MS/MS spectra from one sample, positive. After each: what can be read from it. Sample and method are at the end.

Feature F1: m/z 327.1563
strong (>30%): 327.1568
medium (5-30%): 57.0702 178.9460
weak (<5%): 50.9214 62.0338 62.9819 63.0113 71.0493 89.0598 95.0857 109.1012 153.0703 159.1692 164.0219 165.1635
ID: Best ion formula, uncertain: C18H24NaO4+. This scan alone may not settle the call. Elutes at 1371 s.

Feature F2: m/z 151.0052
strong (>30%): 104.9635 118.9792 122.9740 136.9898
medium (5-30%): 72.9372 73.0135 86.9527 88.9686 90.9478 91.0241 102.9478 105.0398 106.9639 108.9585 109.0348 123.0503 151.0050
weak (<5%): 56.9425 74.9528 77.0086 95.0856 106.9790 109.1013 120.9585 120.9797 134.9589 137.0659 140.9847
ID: Probably not a sample metabolite as such: iron adduct ion, FeC3H11O3+. Elutes at 1377 s.

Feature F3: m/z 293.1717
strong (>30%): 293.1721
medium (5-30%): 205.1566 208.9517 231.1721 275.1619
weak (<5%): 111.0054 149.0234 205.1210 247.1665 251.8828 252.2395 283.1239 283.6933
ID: Likely formula C15H26O4 ([M+Na]+, ion C15H26NaO4+). Elutes at 1373 s.
Annotated peaks: 111.0054 = C3H4NaO3+; 205.1210 = C11H18NaO2+ (loss of C4H8O2); 205.1566 = C12H22NaO+ (loss of C3H4O3); 231.1721 = C14H24NaO+ (loss of CH2O3); 247.1665 = C14H24NaO2+ (loss of CH2O2); 275.1619 = C15H24NaO3+ (loss of H2O); 293.1721 = C15H26NaO4+ precursor

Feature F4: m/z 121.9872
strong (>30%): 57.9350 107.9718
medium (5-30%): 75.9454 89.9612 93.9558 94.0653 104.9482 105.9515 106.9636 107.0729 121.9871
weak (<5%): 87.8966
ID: Likely inorganic or metal-containing ion. Elutes at 1375 s.

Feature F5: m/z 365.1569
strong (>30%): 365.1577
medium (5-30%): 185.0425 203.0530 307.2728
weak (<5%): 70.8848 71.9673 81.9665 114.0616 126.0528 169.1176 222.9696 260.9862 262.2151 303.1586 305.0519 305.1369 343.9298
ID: Likely formula C17H26O7 ([M+Na]+, ion C17H26NaO7+). Elutes at 1370 s.

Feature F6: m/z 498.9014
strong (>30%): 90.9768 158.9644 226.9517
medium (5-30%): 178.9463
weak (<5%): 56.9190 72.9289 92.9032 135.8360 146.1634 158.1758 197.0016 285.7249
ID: Probably not a sample metabolite as such: salt cluster ion, C7H3O10F6Na6+. Elutes at 1371 s.

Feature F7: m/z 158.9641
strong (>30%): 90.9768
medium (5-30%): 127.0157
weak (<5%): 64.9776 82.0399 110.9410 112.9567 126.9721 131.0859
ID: Likely inorganic or metal-containing ion. Elutes at 1370 s.

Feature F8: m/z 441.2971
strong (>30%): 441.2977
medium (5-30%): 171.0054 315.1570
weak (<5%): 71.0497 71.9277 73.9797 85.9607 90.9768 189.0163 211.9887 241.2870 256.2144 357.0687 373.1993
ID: Likely formula C26H42O4 ([M+Na]+, ion C26H42NaO4+). This scan alone may not settle the call. Elutes at 1380 s.
Ranked candidates for C26H42O4 [M+Na]+: Diisononyl phthalate, CC(C)CCCCCCOC(=O)c1ccccc1C(=O)OCCCCCCC(C)C: 0.31; Bis(3,5,5-trimethylhexyl) phthalate, CC(CCOC(=O)c1ccccc1C(=O)OCCC(C)CC(C)(C)C)CC(C)(C)C: 0.04; bis(2-ethylheptyl) benzene-1,2-dicarboxylate, CCCCCC(CC)COC(=O)c1ccccc1C(=O)OCC(CC)CCCCC: 0.03; something else: 0.62
Annotated peaks: 71.0497 = C4H7O+; 189.0163 = C8H6NaO4+; 315.1570 = C17H24NaO4+; 441.2977 = C26H42NaO4+ precursor

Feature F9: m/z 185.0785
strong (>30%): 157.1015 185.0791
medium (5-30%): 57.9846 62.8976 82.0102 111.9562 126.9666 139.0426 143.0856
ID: No confident formula. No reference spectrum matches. Elutes at 1372 s.

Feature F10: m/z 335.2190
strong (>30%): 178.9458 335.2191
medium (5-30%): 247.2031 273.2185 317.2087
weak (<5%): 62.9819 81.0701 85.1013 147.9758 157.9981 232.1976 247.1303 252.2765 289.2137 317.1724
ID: Likely formula C18H32O4 ([M+Na]+, ion C18H32NaO4+). Elutes at 1373 s.

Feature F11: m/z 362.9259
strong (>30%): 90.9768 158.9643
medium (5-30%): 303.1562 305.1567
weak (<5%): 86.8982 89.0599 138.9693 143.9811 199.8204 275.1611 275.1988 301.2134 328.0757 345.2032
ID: Probably not a sample metabolite as such: salt cluster ion, C5H5O10Na6+. Elutes at 1379 s.

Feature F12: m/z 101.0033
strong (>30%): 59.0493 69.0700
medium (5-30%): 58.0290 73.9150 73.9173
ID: The ion is C2H6NaOS+. This ion alone may not settle the call. Elutes at 1377 s.

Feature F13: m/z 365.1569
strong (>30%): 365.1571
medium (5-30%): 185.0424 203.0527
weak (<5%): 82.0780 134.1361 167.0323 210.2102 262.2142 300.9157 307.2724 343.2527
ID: Likely formula C17H26O7 ([M+Na]+, ion C17H26NaO7+). Elutes at 1381 s.
Annotated peaks: 167.0323 = C6H8NaO4+; 185.0424 = C6H10NaO5+; 203.0527 = C6H12NaO6+; 365.1571 = C17H26NaO7+ precursor

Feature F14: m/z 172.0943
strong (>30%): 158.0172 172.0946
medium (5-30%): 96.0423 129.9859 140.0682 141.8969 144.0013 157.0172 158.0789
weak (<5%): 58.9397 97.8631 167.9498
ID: Probably not a sample metabolite as such: magnesium adduct ion, MgC7H16O3+. Elutes at 1369 s.

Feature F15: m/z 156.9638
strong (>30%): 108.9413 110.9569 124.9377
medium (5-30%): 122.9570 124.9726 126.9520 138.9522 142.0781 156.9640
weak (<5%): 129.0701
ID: Likely inorganic or metal-containing ion. Elutes at 1373 s.

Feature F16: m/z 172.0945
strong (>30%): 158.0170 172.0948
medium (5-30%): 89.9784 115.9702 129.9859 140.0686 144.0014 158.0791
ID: Probably not a sample metabolite as such: magnesium adduct ion, MgC7H16O3+. Elutes at 1380 s.

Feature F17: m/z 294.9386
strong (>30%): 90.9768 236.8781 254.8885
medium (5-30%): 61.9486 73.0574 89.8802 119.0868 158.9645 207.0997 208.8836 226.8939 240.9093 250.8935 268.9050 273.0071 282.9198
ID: Likely inorganic or metal-containing ion. Elutes at 1377 s.

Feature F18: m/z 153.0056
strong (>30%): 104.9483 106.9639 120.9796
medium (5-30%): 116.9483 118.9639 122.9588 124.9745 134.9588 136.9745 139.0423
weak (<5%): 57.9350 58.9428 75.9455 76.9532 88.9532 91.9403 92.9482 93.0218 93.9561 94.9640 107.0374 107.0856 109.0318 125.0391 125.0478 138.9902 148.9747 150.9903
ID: Likely inorganic or metal-containing ion. Elutes at 1377 s.

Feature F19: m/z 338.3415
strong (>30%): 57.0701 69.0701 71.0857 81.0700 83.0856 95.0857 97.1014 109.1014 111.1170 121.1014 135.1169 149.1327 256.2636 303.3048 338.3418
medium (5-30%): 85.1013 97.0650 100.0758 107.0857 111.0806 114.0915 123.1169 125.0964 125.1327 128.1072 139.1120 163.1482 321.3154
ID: Likely formula C22H43NO ([M+H]+, ion C22H44NO+). Elutes at 1371 s.
Annotated peaks: 57.0701 = C4H9+; 69.0701 = C5H9+; 71.0857 = C5H11+; 81.0700 = C6H9+; 83.0856 = C6H11+; 85.1013 = C6H13+; 95.0857 = C7H11+; 97.0650 = C6H9O+; 97.1014 = C7H13+; 100.0758 = C5H10NO+; 107.0857 = C8H11+; 109.1014 = C8H13+; 111.0806 = C7H11O+; 111.1170 = C8H15+; 114.0915 = C6H12NO+; 121.1014 = C9H13+; 123.1169 = C9H15+; 125.0964 = C8H13O+; 125.1327 = C9H17+; 128.1072 = C7H14NO+; 135.1169 = C10H15+; 139.1120 = C9H15O+; 149.1327 = C11H17+; 163.1482 = C12H19+; 256.2636 = C16H34NO+ (loss of C6H10); 303.3048 = C22H39+ (loss of H2O + NH3); 321.3154 = C22H41O+ (loss of NH3); 338.3418 = C22H44NO+ precursor

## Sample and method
Mass spectrometer: Q Exactive HF
Setting: river, Luxembourg monitoring
Extract: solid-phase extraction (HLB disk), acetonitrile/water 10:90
Method: LC-HRMS Q Exactive HF, positive mode
Material: river surface water
Study: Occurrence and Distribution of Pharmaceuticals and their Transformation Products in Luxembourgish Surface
